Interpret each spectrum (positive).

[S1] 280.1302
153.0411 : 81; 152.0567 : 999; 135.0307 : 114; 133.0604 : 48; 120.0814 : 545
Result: The ion is C13H18N3O4+. Retention time: 56 s.

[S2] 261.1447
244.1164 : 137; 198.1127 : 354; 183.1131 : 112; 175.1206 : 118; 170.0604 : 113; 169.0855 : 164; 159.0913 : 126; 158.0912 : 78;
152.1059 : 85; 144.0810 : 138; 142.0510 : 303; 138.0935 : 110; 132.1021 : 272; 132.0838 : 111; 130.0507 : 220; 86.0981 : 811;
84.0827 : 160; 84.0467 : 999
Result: Neutral losses: C5H7NO3 to 132.1021. The ion is C11H21N2O5+. A better scan would help confirm this. Some main peaks are unassigned, so the spectrum may be mixed. Retention time: 164 s.

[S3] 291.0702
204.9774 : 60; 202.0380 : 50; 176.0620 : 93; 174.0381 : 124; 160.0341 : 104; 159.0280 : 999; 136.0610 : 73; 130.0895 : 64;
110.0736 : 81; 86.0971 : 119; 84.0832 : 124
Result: Neutral losses: C5H8O4 to 159.0280. Likely Inosine, O=c1nc[nH]c2c1ncn2C1OC(CO)C(O)C1O (C10H12N4O5, [M+Na]+). Class: Purine nucleosides. Retention time: 61 s.
Chance of each structure for C10H12N4O5 [M+Na]+: Inosine, O=c1nc[nH]c2c1ncn2C1OC(CO)C(O)C1O, p=0.77 | none of these, p=0.23

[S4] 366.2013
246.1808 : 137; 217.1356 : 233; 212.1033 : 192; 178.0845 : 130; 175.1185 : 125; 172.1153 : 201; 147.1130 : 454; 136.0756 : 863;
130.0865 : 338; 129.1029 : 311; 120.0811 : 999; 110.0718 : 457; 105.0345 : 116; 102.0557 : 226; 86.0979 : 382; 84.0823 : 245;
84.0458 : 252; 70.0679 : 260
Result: Ion C18H28N3O5+, likely [M+H]+ of C18H27N3O5; structure open. Class: Polypeptides. A better scan would help confirm this. Retention time: 176 s.
Chance of each structure for C18H27N3O5 [M+H]+: Leu-Phe-Ser, CC(C)CC(N)C(=O)NC(Cc1ccccc1)C(=O)NC(CO)C(=O)O, p=0.14 | Leu-Ser-Phe, CC(C)CC(N)C(=O)NC(CO)C(=O)NC(Cc1ccccc1)C(=O)O, p=0.03 | none of these, p=0.83

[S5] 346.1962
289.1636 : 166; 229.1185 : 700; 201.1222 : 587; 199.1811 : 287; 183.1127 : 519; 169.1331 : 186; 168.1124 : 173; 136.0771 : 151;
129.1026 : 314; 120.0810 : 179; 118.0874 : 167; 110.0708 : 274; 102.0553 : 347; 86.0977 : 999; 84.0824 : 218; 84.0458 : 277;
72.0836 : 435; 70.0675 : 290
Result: Ion C15H28N3O6+, likely [M+H]+ of C15H27N3O6; structure open. A better scan would help confirm this. Retention time: 175 s.

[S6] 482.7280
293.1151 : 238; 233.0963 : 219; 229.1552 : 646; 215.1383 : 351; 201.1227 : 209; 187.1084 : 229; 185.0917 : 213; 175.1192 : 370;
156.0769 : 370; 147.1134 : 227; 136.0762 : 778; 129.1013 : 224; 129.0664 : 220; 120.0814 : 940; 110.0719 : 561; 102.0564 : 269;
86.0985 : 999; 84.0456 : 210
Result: By mass alone: 156.0769 C6H10N3O2+, 147.1134 C6H15N2O2+, 136.0762 C8H10NO+, 129.0664 C5H9N2O2+, 110.0719 C5H8N3+. Possible markers: 136.0762 (tyrosine immonium), 110.0719 (histidine immonium). Retention time: 179 s.

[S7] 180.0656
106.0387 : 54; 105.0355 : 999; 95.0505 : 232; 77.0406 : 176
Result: The ion is C9H10NO3+. A better scan would help confirm this. Some main peaks are unassigned, so the spectrum may be mixed. Retention time: 174 s.

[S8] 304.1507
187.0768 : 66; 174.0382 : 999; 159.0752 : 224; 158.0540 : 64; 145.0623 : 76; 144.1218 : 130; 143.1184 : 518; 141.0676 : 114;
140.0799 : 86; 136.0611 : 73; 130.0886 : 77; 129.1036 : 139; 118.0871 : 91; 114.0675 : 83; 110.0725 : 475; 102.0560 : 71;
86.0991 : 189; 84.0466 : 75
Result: The ion is C12H22N3O6+. A better scan would help confirm this. Retention time: 62 s.

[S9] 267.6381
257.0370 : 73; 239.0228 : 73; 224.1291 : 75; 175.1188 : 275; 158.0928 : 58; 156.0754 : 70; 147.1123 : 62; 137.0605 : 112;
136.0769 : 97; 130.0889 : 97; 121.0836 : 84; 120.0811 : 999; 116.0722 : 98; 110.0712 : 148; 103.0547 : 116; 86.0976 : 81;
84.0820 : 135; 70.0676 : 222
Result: Unassigned. Retention time: 166 s.

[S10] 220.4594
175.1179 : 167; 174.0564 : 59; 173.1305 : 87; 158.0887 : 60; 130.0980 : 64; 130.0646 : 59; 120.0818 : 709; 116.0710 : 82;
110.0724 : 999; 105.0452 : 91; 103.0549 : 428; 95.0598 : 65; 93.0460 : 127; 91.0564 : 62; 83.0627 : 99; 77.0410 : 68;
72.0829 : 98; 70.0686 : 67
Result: No confident match or formula. Retention time: 163 s.

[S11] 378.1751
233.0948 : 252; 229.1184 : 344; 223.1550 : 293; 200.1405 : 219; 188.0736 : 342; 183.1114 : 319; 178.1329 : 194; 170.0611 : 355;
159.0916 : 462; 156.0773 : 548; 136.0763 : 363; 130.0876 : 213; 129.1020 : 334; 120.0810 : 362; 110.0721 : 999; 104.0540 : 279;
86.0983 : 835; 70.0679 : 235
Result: By mass alone: 159.0916 C10H11N2+, 156.0773 C6H10N3O2+, 136.0763 C8H10NO+. Possible markers: 159.0916 (tryptophan immonium), 136.0763 (tyrosine immonium). Retention time: 184 s.

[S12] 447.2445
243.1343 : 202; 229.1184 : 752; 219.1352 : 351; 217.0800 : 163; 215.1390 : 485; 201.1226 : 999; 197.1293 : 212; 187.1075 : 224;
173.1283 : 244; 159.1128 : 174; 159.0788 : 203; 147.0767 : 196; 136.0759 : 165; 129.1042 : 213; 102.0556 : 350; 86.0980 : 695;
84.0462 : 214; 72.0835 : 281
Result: Fragments: 229.1184 C10H17N2O4+, 219.1352 C9H19N2O4+, 215.1390 C10H19N2O3+, 102.0556 C4H8NO2+. Ion C19H35N4O8+, likely [M+H]+ of C19H34N4O8; structure open. Retention time: 176 s.
Chance of each structure for C19H34N4O8 [M+H]+: CC(C)CC(NC(=O)C(CCC(=O)O)NC(=O)C(N)C(C)C)C(=O)NC(CO)C(=O)O (in silico), p=0.12 | CCC(C)C(NC(=O)C(CCC(=O)O)NC(=O)C(N)C(C)C)C(=O)NC(CO)C(=O)O (in silico), p=0.05 | none of these, p=0.83

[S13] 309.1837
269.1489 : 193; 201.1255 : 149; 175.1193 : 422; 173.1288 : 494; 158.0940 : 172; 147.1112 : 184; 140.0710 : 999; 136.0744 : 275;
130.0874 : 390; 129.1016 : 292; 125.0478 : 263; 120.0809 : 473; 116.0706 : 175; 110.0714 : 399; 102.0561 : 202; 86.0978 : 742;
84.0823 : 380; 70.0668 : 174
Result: By mass alone: 130.0874 C6H12NO2+, 116.0706 C5H10NO2+, 110.0714 C5H8N3+. Possible markers: 110.0714 (histidine immonium). Retention time: 171 s.

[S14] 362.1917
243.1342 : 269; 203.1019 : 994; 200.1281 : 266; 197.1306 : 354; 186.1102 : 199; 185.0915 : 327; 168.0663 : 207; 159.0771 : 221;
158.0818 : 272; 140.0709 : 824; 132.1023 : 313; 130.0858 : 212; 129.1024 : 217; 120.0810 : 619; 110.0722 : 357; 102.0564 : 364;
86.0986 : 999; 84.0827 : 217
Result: The ion is C15H28N3O7+. A better scan would help confirm this. Retention time: 171 s.

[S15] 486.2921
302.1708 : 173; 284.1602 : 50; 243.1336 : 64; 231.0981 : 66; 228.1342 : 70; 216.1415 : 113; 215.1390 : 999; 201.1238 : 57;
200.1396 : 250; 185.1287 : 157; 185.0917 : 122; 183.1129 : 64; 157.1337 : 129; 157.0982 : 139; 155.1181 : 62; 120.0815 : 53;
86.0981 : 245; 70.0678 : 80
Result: Ion C22H40N5O7+, likely [M+H]+ of C22H39N5O7; structure open. Class: Polypeptides. Retention time: 197 s.

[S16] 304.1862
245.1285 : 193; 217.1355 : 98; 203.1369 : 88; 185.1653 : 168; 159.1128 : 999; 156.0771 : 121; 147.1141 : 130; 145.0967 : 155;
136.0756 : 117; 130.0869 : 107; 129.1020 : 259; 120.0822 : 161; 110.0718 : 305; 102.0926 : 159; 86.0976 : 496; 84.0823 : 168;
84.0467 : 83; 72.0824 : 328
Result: Fragment formulas: 159.1128 C7H15N2O2+, 129.1020 C6H13N2O+, 110.0718 C5H8N3+, 86.0976 C5H12N+. Ion C13H26N3O5+, likely [M+H]+ of C13H25N3O5; structure open. Retention time: 162 s.
Chance of each structure for C13H25N3O5 [M+H]+: Ser-Val-Val, CC(C)C(NC(=O)C(NC(=O)C(N)CO)C(C)C)C(=O)O, p=0.38 | none of these, p=0.62

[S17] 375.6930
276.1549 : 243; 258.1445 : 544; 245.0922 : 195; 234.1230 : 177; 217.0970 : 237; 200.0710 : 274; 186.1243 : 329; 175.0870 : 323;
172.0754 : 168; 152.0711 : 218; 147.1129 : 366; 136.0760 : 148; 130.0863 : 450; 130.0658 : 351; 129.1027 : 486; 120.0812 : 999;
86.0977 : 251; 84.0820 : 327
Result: By mass alone: 152.0711 C8H10NO2+, 147.1129 C6H15N2O2+, 136.0760 C8H10NO+, 130.0658 C9H8N+, 129.1027 C6H13N2O+. Possible markers: 130.0658 (indole methylene). Retention time: 179 s.

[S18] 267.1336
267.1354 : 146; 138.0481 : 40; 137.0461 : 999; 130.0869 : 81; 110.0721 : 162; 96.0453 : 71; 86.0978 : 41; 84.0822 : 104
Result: Tentative composition C13H19N2O4+. A better scan would help confirm this. Retention time: 34 s.

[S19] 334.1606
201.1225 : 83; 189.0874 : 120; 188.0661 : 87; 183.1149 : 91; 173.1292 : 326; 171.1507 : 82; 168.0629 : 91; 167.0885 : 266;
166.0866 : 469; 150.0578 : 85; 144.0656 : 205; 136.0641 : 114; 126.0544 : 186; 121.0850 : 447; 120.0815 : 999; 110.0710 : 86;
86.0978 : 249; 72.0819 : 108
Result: By mass alone: 173.1292 C8H17N2O2+, 144.0656 C6H10NO3+. Candidate ion formulas, none certain: C13H24N3O7+ 0.14. Retention time: 70 s.

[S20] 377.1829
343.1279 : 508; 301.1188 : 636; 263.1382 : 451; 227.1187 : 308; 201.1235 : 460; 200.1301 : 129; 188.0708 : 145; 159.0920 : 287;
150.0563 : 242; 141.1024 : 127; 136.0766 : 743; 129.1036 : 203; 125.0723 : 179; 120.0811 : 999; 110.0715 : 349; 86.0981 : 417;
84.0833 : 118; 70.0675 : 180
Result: [M+H]+ of C18H24N4O5; a weak lead is Asn-Pro-Phe, NC(=O)CC(N)C(=O)N1CCCC1C(=O)NC(Cc1ccccc1)C(=O)O or something close to it. A better scan would help confirm this. Retention time: 193 s.
Chance of each structure for C18H24N4O5 [M+H]+: Asn-Pro-Phe, NC(=O)CC(N)C(=O)N1CCCC1C(=O)NC(Cc1ccccc1)C(=O)O, p=0.58 | none of these, p=0.42

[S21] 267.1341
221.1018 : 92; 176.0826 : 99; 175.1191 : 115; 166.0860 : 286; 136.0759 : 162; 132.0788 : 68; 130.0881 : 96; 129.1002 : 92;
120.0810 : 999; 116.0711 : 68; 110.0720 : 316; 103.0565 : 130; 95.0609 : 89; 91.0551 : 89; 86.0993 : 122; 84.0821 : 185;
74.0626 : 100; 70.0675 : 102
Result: [M+H]+ of C13H18N2O4; a weak lead is H-Thr-Phe-OH, CC(O)C(N)C(=O)NC(Cc1ccccc1)C(=O)O or something close to it. Class: Carboxylic acids and derivatives. A better scan would help confirm this. Retention time: 158 s.
Chance of each structure for C13H18N2O4 [M+H]+: H-Thr-Phe-OH, CC(O)C(N)C(=O)NC(Cc1ccccc1)C(=O)O, p=0.33 | none of these, p=0.67

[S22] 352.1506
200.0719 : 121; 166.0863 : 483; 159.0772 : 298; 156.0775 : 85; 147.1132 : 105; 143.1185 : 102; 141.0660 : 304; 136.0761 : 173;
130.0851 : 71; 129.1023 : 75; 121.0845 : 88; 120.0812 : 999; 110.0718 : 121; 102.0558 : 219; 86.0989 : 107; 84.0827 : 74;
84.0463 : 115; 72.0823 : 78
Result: [M+H]+ of C16H21N3O6; a weak lead is Ala-Asp-Phe, CC(N)C(=O)NC(CC(=O)O)C(=O)NC(Cc1ccccc1)C(=O)O or something close to it. Retention time: 175 s.
Chance of each structure for C16H21N3O6 [M+H]+: Ala-Asp-Phe, CC(N)C(=O)NC(CC(=O)O)C(=O)NC(Cc1ccccc1)C(=O)O, p=0.62 | none of these, p=0.38

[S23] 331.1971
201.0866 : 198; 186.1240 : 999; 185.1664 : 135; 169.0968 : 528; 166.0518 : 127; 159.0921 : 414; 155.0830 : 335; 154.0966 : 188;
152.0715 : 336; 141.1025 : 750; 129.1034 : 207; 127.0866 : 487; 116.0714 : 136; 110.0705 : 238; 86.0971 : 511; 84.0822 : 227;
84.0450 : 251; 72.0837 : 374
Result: [M+H]+ of C14H26N4O5; a weak lead is Asn-Val-Val, CC(C)C(NC(=O)C(NC(=O)C(N)CC(N)=O)C(C)C)C(=O)O or something close to it. Retention time: 159 s.
Chance of each structure for C14H26N4O5 [M+H]+: Asn-Val-Val, CC(C)C(NC(=O)C(NC(=O)C(N)CC(N)=O)C(C)C)C(=O)O, p=0.61 | none of these, p=0.39

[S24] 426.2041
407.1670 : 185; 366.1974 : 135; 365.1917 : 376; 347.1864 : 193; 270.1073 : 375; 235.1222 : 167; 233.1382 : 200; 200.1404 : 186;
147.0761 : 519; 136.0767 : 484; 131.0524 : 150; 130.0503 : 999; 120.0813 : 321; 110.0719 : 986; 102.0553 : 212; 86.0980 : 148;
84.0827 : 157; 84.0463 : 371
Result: By mass alone: 136.0767 C8H10NO+, 130.0503 C5H8NO3+, 110.0719 C5H8N3+, 102.0553 C4H8NO2+. Possible markers: 136.0767 (tyrosine immonium), 110.0719 (histidine immonium). Retention time: 162 s.

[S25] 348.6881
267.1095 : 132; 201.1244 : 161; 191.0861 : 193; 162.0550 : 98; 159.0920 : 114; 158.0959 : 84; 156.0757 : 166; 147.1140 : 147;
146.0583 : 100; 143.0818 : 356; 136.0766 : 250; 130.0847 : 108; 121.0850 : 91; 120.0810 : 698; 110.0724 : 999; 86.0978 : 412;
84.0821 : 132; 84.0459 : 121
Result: By mass alone: 143.0818 C6H11N2O2+, 136.0766 C8H10NO+. Possible markers: 136.0766 (tyrosine immonium). Retention time: 198 s.

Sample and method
Sample origin: Mus musculus
MS platform: maXis
Study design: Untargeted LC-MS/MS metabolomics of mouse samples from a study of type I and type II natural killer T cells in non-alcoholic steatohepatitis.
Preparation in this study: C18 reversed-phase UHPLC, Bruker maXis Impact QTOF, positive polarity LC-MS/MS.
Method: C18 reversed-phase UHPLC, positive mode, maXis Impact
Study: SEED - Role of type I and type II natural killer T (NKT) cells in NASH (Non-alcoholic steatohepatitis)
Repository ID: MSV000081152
